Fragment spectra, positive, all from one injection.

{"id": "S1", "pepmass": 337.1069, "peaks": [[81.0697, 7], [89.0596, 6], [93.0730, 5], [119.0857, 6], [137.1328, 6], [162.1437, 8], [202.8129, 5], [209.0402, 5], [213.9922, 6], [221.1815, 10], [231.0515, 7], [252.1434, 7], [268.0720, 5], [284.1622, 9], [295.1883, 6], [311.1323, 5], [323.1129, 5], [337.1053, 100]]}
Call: Small ions: 119.0857 C9H11+, 89.0596 C4H9O2+, 81.0697 C6H9+. Elutes at 490 s.

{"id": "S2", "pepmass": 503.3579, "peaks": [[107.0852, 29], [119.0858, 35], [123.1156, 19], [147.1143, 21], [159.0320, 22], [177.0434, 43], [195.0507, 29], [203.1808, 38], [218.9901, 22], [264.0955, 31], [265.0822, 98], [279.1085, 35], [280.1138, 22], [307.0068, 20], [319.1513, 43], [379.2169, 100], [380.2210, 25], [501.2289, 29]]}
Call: Small ions: 119.0858 C9H11+, 107.0852 C8H11+. Elutes at 484 s.

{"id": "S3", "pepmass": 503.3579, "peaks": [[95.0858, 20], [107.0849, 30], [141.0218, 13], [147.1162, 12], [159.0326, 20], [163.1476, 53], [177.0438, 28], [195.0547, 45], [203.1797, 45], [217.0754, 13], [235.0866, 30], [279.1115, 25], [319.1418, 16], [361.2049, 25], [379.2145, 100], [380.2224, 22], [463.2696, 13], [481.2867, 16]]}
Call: Small ions: 163.1476 C12H19+, 147.1162 C11H15+, 107.0849 C8H11+, 95.0858 C7H11+. Elutes at 482 s.

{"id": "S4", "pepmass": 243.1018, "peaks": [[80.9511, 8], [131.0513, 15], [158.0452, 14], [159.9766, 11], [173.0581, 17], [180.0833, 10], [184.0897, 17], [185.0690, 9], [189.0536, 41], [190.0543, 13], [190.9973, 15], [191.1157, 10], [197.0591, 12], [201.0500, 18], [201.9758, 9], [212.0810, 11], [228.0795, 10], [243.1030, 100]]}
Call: Neutral losses: C2H6O to 197.0591. Elutes at 509 s.

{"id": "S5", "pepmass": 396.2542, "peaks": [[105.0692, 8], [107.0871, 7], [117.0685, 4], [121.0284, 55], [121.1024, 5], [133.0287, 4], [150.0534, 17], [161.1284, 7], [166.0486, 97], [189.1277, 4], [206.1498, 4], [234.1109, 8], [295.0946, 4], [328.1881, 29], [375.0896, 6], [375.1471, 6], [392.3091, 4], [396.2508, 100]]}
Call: Ion formula probably C25H34NO3+. A better scan would help confirm this. Elutes at 501 s.

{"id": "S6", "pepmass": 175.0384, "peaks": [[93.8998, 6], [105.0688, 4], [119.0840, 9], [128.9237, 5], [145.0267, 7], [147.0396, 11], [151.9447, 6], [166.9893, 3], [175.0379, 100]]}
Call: The ion is C10H7O3+. A better scan would help confirm this. Elutes at 490 s.

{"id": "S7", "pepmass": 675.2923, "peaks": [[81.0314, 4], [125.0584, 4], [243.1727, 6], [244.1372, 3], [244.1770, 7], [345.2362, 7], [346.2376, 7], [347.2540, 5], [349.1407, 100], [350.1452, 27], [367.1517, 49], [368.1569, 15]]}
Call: Ion formula probably C40H44NaO8+. Estimated probability 0.64. Elutes at 499 s.
Peak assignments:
367.1517 = C20H24NaO5+
349.1407 = C20H22NaO4+
81.0314 = C3H6NaO+

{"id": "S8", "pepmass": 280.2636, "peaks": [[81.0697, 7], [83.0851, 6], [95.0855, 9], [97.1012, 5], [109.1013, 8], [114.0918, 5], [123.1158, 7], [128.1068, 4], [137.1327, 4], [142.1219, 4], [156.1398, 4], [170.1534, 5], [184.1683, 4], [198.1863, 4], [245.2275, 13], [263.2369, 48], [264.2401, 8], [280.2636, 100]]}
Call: Ion formula probably C18H34NO+. Estimated probability 0.90. Elutes at 517 s.
Peak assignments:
280.2636 = C18H34NO+ (precursor)
263.2369 = C18H31O+ (loss of NH3)
184.1683 = C11H22NO+ (loss of C7H12)
170.1534 = C10H20NO+ (loss of C8H14)
142.1219 = C8H16NO+ (loss of C10H18)
137.1327 = C10H17+ (loss of C8H17NO)
128.1068 = C7H14NO+ (loss of C11H20)
123.1158 = C9H15+ (loss of C9H19NO)
114.0918 = C6H12NO+ (loss of C12H22)
109.1013 = C8H13+ (loss of C10H21NO)
97.1012 = C7H13+ (loss of C11H21NO)
95.0855 = C7H11+ (loss of C11H23NO)
83.0851 = C6H11+ (loss of C12H23NO)
81.0697 = C6H9+ (loss of C12H25NO)

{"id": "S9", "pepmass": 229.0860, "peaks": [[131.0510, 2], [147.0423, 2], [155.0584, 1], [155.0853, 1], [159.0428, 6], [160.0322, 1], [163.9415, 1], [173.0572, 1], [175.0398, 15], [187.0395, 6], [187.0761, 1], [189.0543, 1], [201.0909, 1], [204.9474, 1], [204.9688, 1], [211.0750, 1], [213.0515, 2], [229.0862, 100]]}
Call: The ion is C14H13O3+. A better scan would help confirm this. Elutes at 494 s.

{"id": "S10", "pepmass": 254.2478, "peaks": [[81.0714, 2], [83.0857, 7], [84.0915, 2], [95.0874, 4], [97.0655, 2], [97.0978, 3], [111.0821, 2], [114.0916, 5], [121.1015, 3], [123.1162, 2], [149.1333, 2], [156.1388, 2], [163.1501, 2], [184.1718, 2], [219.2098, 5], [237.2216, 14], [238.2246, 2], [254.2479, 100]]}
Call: Probably FA 16:1 amide, C16H31NO, as [M+H]+. Estimated probability 0.75. Elutes at 496 s.
Peak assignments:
254.2479 = C16H32NO+ (precursor)
237.2216 = C16H29O+ (loss of NH3)
219.2098 = C16H27+ (loss of H2O + NH3)
156.1388 = C9H18NO+ (loss of C7H14)
123.1162 = C9H15+ (loss of C7H17NO)
121.1015 = C9H13+ (loss of C7H19NO)
114.0916 = C6H12NO+ (loss of C10H20)
97.0655 = C6H9O+ (loss of C10H23N)
83.0857 = C6H11+ (loss of C10H21NO)

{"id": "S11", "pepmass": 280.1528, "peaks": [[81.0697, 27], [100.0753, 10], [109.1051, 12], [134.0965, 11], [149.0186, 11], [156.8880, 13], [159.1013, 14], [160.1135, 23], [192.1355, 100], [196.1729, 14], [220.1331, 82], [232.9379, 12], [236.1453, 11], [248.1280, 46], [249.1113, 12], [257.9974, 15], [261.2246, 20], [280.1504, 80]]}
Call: Neutral losses: CH5N to 249.1113. Small ions: 159.1013 C8H15O3+, 134.0965 C9H12N+, 100.0753 C5H10NO+, 81.0697 C6H9+. Elutes at 507 s.

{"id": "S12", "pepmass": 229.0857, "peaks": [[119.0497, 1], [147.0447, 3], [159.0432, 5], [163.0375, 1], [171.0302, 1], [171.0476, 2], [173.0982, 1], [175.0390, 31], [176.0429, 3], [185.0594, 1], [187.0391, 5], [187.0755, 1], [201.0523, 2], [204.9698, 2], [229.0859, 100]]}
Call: Likely formula C14H12O3 ([M+H]+, ion C14H13O3+). A better scan would help confirm this. Estimated probability 0.91. Elutes at 490 s.
Candidates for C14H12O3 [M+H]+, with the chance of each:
17% Seselin, CC1(C)C=Cc2c(ccc3ccc(=O)oc23)O1
10% Xanthyletin, CC1(C)C=Cc2cc3ccc(=O)oc3cc2O1
73% something else
Peak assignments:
229.0859 = C14H13O3+ (precursor)
187.0755 = C12H11O2+ (loss of C2H2O)
187.0391 = C11H7O3+ (loss of C3H6)
175.0390 = C10H7O3+ (loss of C4H6)
159.0432 = C10H7O2+ (loss of C4H6O)
147.0447 = C9H7O2+ (loss of C5H6O)

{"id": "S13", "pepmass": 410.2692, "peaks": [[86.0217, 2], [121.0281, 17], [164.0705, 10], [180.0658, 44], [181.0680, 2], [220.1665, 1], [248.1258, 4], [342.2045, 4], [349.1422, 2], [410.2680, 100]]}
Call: Candidate ion formulas, none certain: C26H36NO3+, score 0.76. Top candidate: [M+H]+ of C26H35NO3. If C26H36NO3+: assigned ions: 180.0658 C9H10NO3+, 164.0705 C9H10NO2+, 121.0281 C7H5O2+. Elutes at 499 s.

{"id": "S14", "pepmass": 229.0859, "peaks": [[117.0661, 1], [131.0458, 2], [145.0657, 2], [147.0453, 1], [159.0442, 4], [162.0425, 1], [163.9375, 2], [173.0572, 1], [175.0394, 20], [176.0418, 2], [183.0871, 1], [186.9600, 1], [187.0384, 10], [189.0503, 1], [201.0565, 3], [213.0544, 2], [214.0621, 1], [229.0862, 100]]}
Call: Likely formula C14H12O3 ([M+H]+, ion C14H13O3+). A better scan would help confirm this. Estimated probability 0.91. Elutes at 491 s.
Candidates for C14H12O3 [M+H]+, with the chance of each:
17% Seselin, CC1(C)C=Cc2c(ccc3ccc(=O)oc23)O1
10% Xanthyletin, CC1(C)C=Cc2cc3ccc(=O)oc3cc2O1
73% something else
Peak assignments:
229.0862 = C14H13O3+ (precursor)
213.0544 = C13H9O3+ (loss of CH4)
187.0384 = C11H7O3+ (loss of C3H6)
175.0394 = C10H7O3+ (loss of C4H6)
159.0442 = C10H7O2+ (loss of C4H6O)

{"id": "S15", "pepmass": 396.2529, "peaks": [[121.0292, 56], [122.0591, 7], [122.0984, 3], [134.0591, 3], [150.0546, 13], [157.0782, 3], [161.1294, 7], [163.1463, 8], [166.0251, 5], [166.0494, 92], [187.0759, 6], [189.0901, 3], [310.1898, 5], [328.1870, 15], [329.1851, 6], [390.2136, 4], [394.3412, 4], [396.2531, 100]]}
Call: Likely formula C25H33NO3 ([M+H]+, ion C25H34NO3+). A better scan would help confirm this. Estimated probability 0.72. Elutes at 500 s.
Peak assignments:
396.2531 = C25H34NO3+ (precursor)
187.0759 = C12H11O2+
166.0494 = C8H8NO3+
150.0546 = C8H8NO2+
122.0591 = C7H8NO+
121.0292 = C7H5O2+

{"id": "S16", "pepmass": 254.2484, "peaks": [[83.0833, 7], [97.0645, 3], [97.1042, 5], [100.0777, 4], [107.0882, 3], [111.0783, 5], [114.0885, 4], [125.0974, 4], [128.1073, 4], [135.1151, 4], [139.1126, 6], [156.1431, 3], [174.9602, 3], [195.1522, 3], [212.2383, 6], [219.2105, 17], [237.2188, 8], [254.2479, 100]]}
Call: The ion is C16H32NO+. A better scan would help confirm this. Elutes at 494 s.

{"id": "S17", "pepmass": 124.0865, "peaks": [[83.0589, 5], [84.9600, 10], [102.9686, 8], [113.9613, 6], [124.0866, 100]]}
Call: Ion formula probably C6H10N3+. A better scan would help confirm this. Elutes at 506 s.

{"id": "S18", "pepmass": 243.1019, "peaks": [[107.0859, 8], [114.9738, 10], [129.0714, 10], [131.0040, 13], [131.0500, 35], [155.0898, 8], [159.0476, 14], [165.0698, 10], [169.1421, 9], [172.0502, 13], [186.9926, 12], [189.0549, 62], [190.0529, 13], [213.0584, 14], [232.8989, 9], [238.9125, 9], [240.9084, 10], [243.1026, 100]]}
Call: The ion is C15H15O3+. A better scan would help confirm this. Elutes at 504 s.

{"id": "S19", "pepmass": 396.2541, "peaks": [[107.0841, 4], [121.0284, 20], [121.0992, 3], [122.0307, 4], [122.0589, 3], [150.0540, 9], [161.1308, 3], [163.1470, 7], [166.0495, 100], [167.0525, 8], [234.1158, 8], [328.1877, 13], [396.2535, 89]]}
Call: Likely formula C25H33NO3 ([M+H]+, ion C25H34NO3+). A better scan would help confirm this. Estimated probability 0.76. Elutes at 505 s.
Peak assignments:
396.2535 = C25H34NO3+ (precursor)
166.0495 = C8H8NO3+
163.1470 = C12H19+
150.0540 = C8H8NO2+
121.0284 = C7H5O2+

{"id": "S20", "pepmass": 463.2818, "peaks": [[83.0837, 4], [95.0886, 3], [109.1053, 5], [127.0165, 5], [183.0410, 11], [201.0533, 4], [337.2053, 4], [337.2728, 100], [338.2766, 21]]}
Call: Likely formula C23H43O7P ([M+H]+, ion C23H44O7P+). Likely class: Glycerophospholipids. A better scan would help confirm this. Estimated probability 0.91. Elutes at 486 s.
Candidates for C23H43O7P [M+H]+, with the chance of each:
45% CCCCCC=CCC=CCCCCCCCC(=O)OCC(O)COP(=O)(O)OCC
4% CCCCCC=CCC=CCCCCCCCC(=O)OCC(O)COP(=O)(OC)OC (in silico)
3% CCCCCC=CCC=CCCCCCCCC(=O)OC(CO)COP(=O)(O)OCC (in silico)
48% something else
Peak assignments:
337.2728 = C21H37O3+ (loss of C2H7O4P)
183.0410 = C5H12O5P+

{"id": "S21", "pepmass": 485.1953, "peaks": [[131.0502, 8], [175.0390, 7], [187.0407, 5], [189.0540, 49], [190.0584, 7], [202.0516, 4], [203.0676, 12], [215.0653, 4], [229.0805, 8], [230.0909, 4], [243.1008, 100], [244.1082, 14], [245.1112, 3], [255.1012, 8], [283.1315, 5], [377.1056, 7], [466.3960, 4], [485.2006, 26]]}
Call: The ion is C30H29O6+. Likely class: Coumarins and derivatives. A better scan would help confirm this. Estimated probability 0.93. Elutes at 497 s.
Peak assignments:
485.2006 = C30H29O6+ (precursor)
283.1315 = C18H19O3+
255.1012 = C16H15O3+
244.1082 = C15H16O3+•
243.1008 = C15H15O3+
189.0540 = C11H9O3+
175.0390 = C10H7O3+

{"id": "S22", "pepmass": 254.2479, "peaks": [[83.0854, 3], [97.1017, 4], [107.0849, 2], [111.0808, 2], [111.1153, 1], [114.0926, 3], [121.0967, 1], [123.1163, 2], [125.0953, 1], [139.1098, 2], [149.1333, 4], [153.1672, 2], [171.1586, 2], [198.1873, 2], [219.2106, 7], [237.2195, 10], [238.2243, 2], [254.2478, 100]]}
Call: Ion formula probably C16H32NO+. Estimated probability 0.90. Elutes at 495 s.
Peak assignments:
254.2478 = C16H32NO+ (precursor)
219.2106 = C16H27+ (loss of H2O + NH3)
125.0953 = C8H13O+ (loss of C8H19N)
123.1163 = C9H15+ (loss of C7H17NO)
111.0808 = C7H11O+ (loss of C9H21N)
107.0849 = C8H11+ (loss of C8H21NO)
97.1017 = C7H13+ (loss of C9H19NO)
83.0854 = C6H11+ (loss of C10H21NO)

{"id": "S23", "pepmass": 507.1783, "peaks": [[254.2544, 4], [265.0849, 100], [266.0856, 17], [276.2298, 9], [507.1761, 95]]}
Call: Ion formula probably C30H28NaO6+. A better scan would help confirm this. Estimated probability 0.84. Elutes at 496 s.
Peak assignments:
507.1761 = C30H28NaO6+ (precursor)
265.0849 = C17H13O3+

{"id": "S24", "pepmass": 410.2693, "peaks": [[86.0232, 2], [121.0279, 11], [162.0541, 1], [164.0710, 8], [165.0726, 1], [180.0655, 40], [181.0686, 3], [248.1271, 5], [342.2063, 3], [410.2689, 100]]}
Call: Small ions: 121.0279 C7H5O2+, 86.0232 C3H4NO2+. Candidate ion formulas, none certain: C26H36NO3+, score 0.50. Elutes at 501 s.

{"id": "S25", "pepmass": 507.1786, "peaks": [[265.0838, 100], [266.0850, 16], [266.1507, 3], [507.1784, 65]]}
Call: Ion formula probably C30H28NaO6+. Estimated probability 0.86. Elutes at 498 s.
Peak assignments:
507.1784 = C30H28NaO6+ (precursor)
265.0838 = C15H14NaO3+

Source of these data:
Organism or sample type: Citrus sinensis
Acquired on: maXis 4G
Preparation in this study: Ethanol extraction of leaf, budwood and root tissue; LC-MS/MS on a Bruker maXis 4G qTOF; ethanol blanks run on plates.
Sample metadata: genotype: rootstock 897 (Cleo x Flying Dragon Trifoliate); material: Roots; setting: orchard grove; disease rating: 1; extract: ethanol; strain: Ruby Red scion
Project: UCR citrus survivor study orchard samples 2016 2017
